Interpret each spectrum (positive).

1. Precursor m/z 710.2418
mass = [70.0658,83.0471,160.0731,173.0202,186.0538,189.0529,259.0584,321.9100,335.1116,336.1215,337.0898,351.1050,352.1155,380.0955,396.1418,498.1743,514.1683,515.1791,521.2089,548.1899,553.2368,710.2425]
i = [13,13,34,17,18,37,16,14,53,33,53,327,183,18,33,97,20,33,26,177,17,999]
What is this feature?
Tentative composition C34H41NNaO14+. This ion alone may not settle the call. Confidence 0.73. Elutes at 303 s.
Peaks:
70.0658 C4H8N+
83.0471 C3H8NaO+
160.0731 C8H11NNaO+
173.0202 C8H6NaO3+
186.0538 C9H9NNaO2+
189.0529 C9H10NaO3+
259.0584 C12H12NaO5+
335.1116 C15H20NaO7+
336.1215 C18H19NNaO4+
337.0898 C14H18NaO8+
351.1050 C15H20NaO8+
352.1155 C18H19NNaO5+
380.0955 C15H19NNaO9+
396.1418 C20H23NNaO6+
498.1743 C24H29NNaO9+
514.1683 C24H29NNaO10+
515.1791 C26H29NO10+•
548.1899 C28H31NNaO9+
710.2425 C34H41NNaO14+ precursor

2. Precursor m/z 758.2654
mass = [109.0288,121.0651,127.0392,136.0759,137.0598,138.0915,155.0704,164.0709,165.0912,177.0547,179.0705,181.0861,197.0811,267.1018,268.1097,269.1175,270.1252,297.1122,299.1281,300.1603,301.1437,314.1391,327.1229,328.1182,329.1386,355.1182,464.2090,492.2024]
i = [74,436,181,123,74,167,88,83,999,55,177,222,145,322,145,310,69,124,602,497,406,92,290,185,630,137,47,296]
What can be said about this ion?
Tentative composition C37H44NO16+. Confidence 0.66. Elutes at 303 s.
Peaks:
109.0288 C6H5O2+
121.0651 C8H9O+
127.0392 C6H7O3+
136.0759 C8H10NO+
137.0598 C8H9O2+
138.0915 C8H12NO+
155.0704 C8H11O3+
164.0709 C9H10NO2+
165.0912 C10H13O2+
177.0547 C10H9O3+
179.0705 C10H11O3+
181.0861 C10H13O3+
197.0811 C10H13O4+
267.1018 C17H15O3+
268.1097 C17H16O3+•
269.1175 C17H17O3+
297.1122 C18H17O4+
299.1281 C18H19O4+
300.1603 C18H22NO3+
301.1437 C18H21O4+
314.1391 C18H20NO4+
327.1229 C19H19O5+
328.1182 C18H18NO5+
329.1386 C19H21O5+
355.1182 C20H19O6+
492.2024 C28H30NO7+

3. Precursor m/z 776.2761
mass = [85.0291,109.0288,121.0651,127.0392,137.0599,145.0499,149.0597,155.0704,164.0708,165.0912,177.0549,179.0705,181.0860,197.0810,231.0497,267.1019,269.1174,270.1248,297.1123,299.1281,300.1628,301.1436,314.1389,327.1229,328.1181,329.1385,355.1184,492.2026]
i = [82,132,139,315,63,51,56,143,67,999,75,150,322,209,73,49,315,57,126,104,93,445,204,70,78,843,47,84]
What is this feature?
C37H46NO17+; most likely C37H45NO17 as [M+H]+. No structure assigned. This scan alone may not settle the call. Confidence 0.72. Elutes at 303 s.
Peaks:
85.0291 C4H5O2+
109.0288 C6H5O2+
121.0651 C8H9O+
127.0392 C6H7O3+
137.0599 C8H9O2+
145.0499 C6H9O4+
149.0597 C9H9O2+
155.0704 C8H11O3+
164.0708 C9H10NO2+
165.0912 C10H13O2+
177.0549 C10H9O3+
179.0705 C10H11O3+
181.0860 C10H13O3+
197.0810 C10H13O4+
231.0497 C9H11O7+
267.1019 C17H15O3+
269.1174 C17H17O3+
297.1123 C18H17O4+
299.1281 C18H19O4+
301.1436 C18H21O4+
314.1389 C18H20NO4+
327.1229 C19H19O5+
328.1181 C18H18NO5+
329.1385 C19H21O5+
355.1184 C20H19O6+
492.2026 C28H30NO7+

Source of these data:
Study organism: Viridiplantae
Instrument: Orbitrap Fusion
Setting: botanical garden, adult live plants
Project: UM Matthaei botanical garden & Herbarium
Keywords: Plant peptides
